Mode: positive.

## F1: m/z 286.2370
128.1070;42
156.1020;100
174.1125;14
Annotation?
Ion C16H32NO3+, likely [M+H]+ of C16H31NO3; structure open. Confidence 0.71. Observed at 10.2 min.
Annotated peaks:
  m/z 128.1070 C7H14NO+
  m/z 156.1020 C8H14NO2+
  m/z 174.1125 C8H16NO3+

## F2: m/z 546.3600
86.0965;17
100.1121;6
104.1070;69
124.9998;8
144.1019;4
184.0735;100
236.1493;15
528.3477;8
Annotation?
Small ions: 104.1070 C5H14NO+, 100.1121 C6H14N+, 86.0965 C5H12N+. Candidate ion formulas, none certain: C25H57NO7PS+, score 0.08. Observed at 10.2 min.

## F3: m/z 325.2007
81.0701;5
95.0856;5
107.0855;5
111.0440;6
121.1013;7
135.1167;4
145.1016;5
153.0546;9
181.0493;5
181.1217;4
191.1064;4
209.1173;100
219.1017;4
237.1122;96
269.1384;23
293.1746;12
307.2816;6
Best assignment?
Ion C18H29O5+, likely [M+H]+ of C18H28O5; structure open. Confidence 0.82. Observed at 10.1 min.
Annotated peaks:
  m/z 81.0701 C6H9+
  m/z 95.0856 C7H11+
  m/z 107.0855 C8H11+
  m/z 111.0440 C6H7O2+
  m/z 121.1013 C9H13+
  m/z 153.0546 C8H9O3+
  m/z 181.0493 C9H9O4+
  m/z 191.1064 C12H15O2+
  m/z 209.1173 C12H17O3+
  m/z 237.1122 C13H17O4+ (loss of C5H12O)
  m/z 269.1384 C14H21O5+ (loss of C4H8)
  m/z 293.1746 C17H25O4+ (loss of CH4O)

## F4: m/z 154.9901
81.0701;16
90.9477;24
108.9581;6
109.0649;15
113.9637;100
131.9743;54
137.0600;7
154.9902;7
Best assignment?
Probably not a sample metabolite as such: iron adduct ion, FeC4H7N2O+. Confidence 0.91. Observed at 10.3 min.

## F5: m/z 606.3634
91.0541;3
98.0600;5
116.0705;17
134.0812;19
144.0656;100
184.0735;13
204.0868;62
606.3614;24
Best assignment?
Small ions: 144.0656 C6H10NO3+, 134.0812 C5H12NO3+, 116.0705 C5H10NO2+, 98.0600 C5H8NO+. Candidate ion formulas, none certain: C33H52NO9+, score 0.77. Observed at 10.3 min.

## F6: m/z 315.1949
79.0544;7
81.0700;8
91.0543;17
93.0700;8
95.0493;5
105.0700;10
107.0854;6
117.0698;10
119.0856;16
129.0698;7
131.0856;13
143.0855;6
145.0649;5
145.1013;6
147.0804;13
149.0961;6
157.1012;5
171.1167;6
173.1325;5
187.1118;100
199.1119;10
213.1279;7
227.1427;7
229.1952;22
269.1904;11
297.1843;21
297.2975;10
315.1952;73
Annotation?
[M+H]+ of C20H26O3; best candidate, uncertain: CC(C)c1ccc2c(c1)C(=O)CC1C(C)(C(=O)O)CCCC21C. Confidence 0.50. Observed at 10.2 min.
Annotated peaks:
  m/z 79.0544 C6H7+
  m/z 81.0700 C6H9+
  m/z 91.0543 C7H7+
  m/z 93.0700 C7H9+
  m/z 95.0493 C6H7O+
  m/z 105.0700 C8H9+
  m/z 107.0854 C8H11+
  m/z 117.0698 C9H9+
  m/z 119.0856 C9H11+
  m/z 129.0698 C10H9+
  m/z 131.0856 C10H11+
  m/z 143.0855 C11H11+
  m/z 145.0649 C10H9O+
  m/z 147.0804 C10H11O+
  m/z 149.0961 C10H13O+
  m/z 157.1012 C12H13+
  m/z 171.1167 C13H15+
  m/z 173.1325 C13H17+
  m/z 187.1118 C13H15O+
  m/z 199.1119 C14H15O+
  m/z 213.1279 C15H17O+
  m/z 227.1427 C16H19O+ (loss of C4H8O2)
  m/z 229.1952 C17H25+ (loss of C3H2O3)
  m/z 269.1904 C19H25O+ (loss of CH2O2)
  m/z 297.1843 C20H25O2+ (loss of H2O)
  m/z 315.1952 C20H27O3+ (precursor)
Candidates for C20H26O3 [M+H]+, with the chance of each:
  CC(C)c1ccc2c(c1)C(=O)CC1C(C)(C(=O)O)CCCC21C 0.50
  CC(C)c1ccc2c(c1)C(=O)CC1C(C)(OC=O)CCCC21C 0.15
  12-Oxograndiflorenic acid, C=C1CC23CCC4C(C)(C(=O)O)CCCC4(C)C2=CC(=O)C1C3 0.10
  none of these 0.25

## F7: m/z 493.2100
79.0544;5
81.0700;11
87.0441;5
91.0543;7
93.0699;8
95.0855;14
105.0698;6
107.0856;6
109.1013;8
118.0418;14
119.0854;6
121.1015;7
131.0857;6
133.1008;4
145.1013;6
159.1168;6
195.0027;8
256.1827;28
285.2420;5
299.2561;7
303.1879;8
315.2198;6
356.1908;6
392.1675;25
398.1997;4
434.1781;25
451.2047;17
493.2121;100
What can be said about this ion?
Small ions: 159.1168 C12H15+, 133.1008 C10H13+, 131.0857 C10H11+, 121.1015 C9H13+, 119.0854 C9H11+, 109.1013 C8H13+, 107.0856 C8H11+, 105.0698 C8H9+, 95.0855 C7H11+, 93.0699 C7H9+, 91.0543 C7H7+, 87.0441 C4H7O2+, 81.0700 C6H9+, 79.0544 C6H7+. Observed at 10.3 min.

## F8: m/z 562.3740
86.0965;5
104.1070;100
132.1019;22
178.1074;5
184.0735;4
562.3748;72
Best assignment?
[M+H]+ of C32H51NO7; a weak lead is LDGCC 22:6, CCC=CCC=CCC=CCC=CCC=CCC=CCCC(=O)OCC(O)COC(OCC[N+](C)(C)C)C(=O)[O-] or something close to it. Class: Glycerolipids. Confidence 0.66. Observed at 10.1 min.
Annotated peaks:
  m/z 86.0965 C5H12N+
  m/z 104.1070 C5H14NO+
  m/z 132.1019 C6H14NO2+
  m/z 178.1074 C7H16NO4+
  m/z 562.3748 C32H52NO7+ (precursor)
Candidates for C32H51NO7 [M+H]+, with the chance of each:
  LDGCC 22:6, CCC=CCC=CCC=CCC=CCC=CCC=CCCC(=O)OCC(O)COC(OCC[N+](C)(C)C)C(=O)[O-] 0.66
  CCC=CCC=CCC=CCC=CCC=CCC=CCCC(=O)OC(CO)COC(OCC[N+](C)(C)C)C(=O)[O-] (in silico) 0.03
  none of these 0.31

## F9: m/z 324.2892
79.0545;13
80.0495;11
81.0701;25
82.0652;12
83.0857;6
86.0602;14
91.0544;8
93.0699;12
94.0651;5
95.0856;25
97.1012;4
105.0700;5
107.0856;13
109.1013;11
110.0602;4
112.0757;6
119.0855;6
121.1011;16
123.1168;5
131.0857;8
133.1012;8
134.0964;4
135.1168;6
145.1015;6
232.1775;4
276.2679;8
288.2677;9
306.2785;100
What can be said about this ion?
A weak lead: SPB 20:3;O2, C20H37NO2, [M+H]+. Confidence 0.56. Observed at 10.1 min.
Annotated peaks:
  m/z 79.0545 C6H7+
  m/z 80.0495 C5H6N+
  m/z 81.0701 C6H9+
  m/z 82.0652 C5H8N+
  m/z 83.0857 C6H11+
  m/z 86.0602 C4H8NO+
  m/z 91.0544 C7H7+
  m/z 93.0699 C7H9+
  m/z 94.0651 C6H8N+
  m/z 95.0856 C7H11+
  m/z 97.1012 C7H13+
  m/z 105.0700 C8H9+
  m/z 107.0856 C8H11+
  m/z 109.1013 C8H13+
  m/z 112.0757 C6H10NO+
  m/z 119.0855 C9H11+
  m/z 121.1011 C9H13+
  m/z 123.1168 C9H15+
  m/z 131.0857 C10H11+
  m/z 133.1012 C10H13+
  m/z 134.0964 C9H12N+
  m/z 135.1168 C10H15+
  m/z 276.2679 C19H34N+ (loss of CH4O2)
  m/z 288.2677 C20H34N+ (loss of 2 H2O)
  m/z 306.2785 C20H36NO+ (loss of H2O)

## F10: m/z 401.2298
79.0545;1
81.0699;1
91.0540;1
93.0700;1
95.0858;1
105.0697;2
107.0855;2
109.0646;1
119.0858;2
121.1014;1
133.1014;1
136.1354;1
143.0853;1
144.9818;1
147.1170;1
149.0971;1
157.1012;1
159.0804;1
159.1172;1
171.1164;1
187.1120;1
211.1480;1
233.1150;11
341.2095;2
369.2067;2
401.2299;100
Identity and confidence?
Ion formula probably C22H34NaO5+. Confidence 0.90. Observed at 10.4 min.
Annotated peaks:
  m/z 79.0545 C6H7+
  m/z 81.0699 C6H9+
  m/z 91.0540 C7H7+
  m/z 93.0700 C7H9+
  m/z 95.0858 C7H11+
  m/z 105.0697 C8H9+
  m/z 107.0855 C8H11+
  m/z 109.0646 C7H9O+
  m/z 119.0858 C9H11+
  m/z 121.1014 C9H13+
  m/z 133.1014 C10H13+
  m/z 143.0853 C11H11+
  m/z 147.1170 C11H15+
  m/z 149.0971 C10H13O+
  m/z 157.1012 C12H13+
  m/z 159.0804 C11H11O+
  m/z 159.1172 C12H15+
  m/z 171.1164 C13H15+
  m/z 187.1120 C13H15O+
  m/z 211.1480 C16H19+
  m/z 233.1150 C12H18NaO3+
  m/z 341.2095 C20H30NaO3+ (loss of C2H4O2)
  m/z 401.2299 C22H34NaO5+ (precursor)

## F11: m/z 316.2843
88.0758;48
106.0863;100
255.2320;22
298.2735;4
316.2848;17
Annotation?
Likely N,N-bis(2-hydroxyethyl)tetradecanamide, CCCCCCCCCCCCCC(=O)N(CCO)CCO or a close isomer (C18H37NO3, [M+H]+). Confidence 0.73. Observed at 10.4 min.
Annotated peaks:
  m/z 88.0758 C4H10NO+
  m/z 106.0863 C4H12NO2+
  m/z 255.2320 C16H31O2+ (loss of C2H7NO)
  m/z 298.2735 C18H36NO2+ (loss of H2O)
  m/z 316.2848 C18H38NO3+ (precursor)
Candidates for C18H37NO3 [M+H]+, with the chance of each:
  N,N-bis(2-hydroxyethyl)tetradecanamide, CCCCCCCCCCCCCC(=O)N(CCO)CCO 0.73
  none of these 0.27

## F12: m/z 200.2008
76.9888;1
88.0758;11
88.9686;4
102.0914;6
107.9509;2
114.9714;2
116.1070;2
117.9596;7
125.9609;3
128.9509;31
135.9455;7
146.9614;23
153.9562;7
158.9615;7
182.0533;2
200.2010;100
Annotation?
Ion formula probably C12H26NO+. Observed at 10.1 min.

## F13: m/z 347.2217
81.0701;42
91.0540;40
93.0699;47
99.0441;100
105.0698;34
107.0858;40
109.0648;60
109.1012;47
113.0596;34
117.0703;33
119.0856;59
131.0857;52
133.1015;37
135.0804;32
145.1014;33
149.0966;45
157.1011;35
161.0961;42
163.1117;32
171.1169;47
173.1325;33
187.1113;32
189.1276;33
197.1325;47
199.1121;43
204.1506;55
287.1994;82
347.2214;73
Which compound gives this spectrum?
Ion C21H31O4+, likely [M+H]+ of C21H30O4; structure open. Confidence 0.83. Observed at 10.2 min.
Annotated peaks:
  m/z 81.0701 C6H9+
  m/z 91.0540 C7H7+
  m/z 93.0699 C7H9+
  m/z 99.0441 C5H7O2+
  m/z 105.0698 C8H9+
  m/z 107.0858 C8H11+
  m/z 109.0648 C7H9O+
  m/z 109.1012 C8H13+
  m/z 113.0596 C6H9O2+
  m/z 117.0703 C9H9+
  m/z 119.0856 C9H11+
  m/z 131.0857 C10H11+
  m/z 133.1015 C10H13+
  m/z 135.0804 C9H11O+
  m/z 149.0966 C10H13O+
  m/z 157.1011 C12H13+
  m/z 161.0961 C11H13O+
  m/z 163.1117 C11H15O+
  m/z 171.1169 C13H15+
  m/z 173.1325 C13H17+
  m/z 187.1113 C13H15O+
  m/z 189.1276 C13H17O+
  m/z 197.1325 C15H17+
  m/z 199.1121 C14H15O+
  m/z 204.1506 C14H20O+•
  m/z 347.2214 C21H31O4+ (precursor)

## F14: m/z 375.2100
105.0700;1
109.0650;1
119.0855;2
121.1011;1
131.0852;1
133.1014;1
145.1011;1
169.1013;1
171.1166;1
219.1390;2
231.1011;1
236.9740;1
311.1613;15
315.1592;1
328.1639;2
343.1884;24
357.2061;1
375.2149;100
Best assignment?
Small ions: 131.0852 C10H11+, 119.0855 C9H11+. Observed at 10.1 min.

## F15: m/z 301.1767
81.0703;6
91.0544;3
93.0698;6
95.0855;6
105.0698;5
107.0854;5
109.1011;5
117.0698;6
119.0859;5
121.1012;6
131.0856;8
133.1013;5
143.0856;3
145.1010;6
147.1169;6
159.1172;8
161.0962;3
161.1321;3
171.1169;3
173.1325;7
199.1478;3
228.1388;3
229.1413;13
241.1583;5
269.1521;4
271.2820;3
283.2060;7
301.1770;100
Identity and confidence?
Ion formula probably C17H26NaO3+. This scan alone may not settle the call. Confidence 0.59. Observed at 10.4 min.
Annotated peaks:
  m/z 81.0703 C6H9+
  m/z 91.0544 C7H7+
  m/z 93.0698 C7H9+
  m/z 95.0855 C7H11+
  m/z 105.0698 C8H9+
  m/z 107.0854 C8H11+
  m/z 109.1011 C8H13+
  m/z 117.0698 C9H9+
  m/z 119.0859 C9H11+
  m/z 121.1012 C9H13+
  m/z 131.0856 C10H11+
  m/z 133.1013 C10H13+
  m/z 143.0856 C11H11+
  m/z 147.1169 C11H15+
  m/z 159.1172 C12H15+
  m/z 161.0962 C11H13O+
  m/z 161.1321 C12H17+
  m/z 171.1169 C13H15+
  m/z 173.1325 C13H17+
  m/z 199.1478 C15H19+
  m/z 241.1583 C17H21O+ (loss of H5NaO2)
  m/z 269.1521 C16H22NaO2+ (loss of CH4O)
  m/z 301.1770 C17H26NaO3+ (precursor)

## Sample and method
Source given for the study: environmental samples
MS platform: Q Exactive
Study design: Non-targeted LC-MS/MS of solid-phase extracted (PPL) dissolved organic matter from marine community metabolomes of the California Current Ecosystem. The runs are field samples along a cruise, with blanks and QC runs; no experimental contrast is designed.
This injection: latitude and longitude as deposited: 34.85 N, 121.55 W; material: seawater dissolved organic matter; method: C18 reverse phase, positive ESI, Q Exactive; extract: PPL solid-phase extraction, methanol elution
Dataset: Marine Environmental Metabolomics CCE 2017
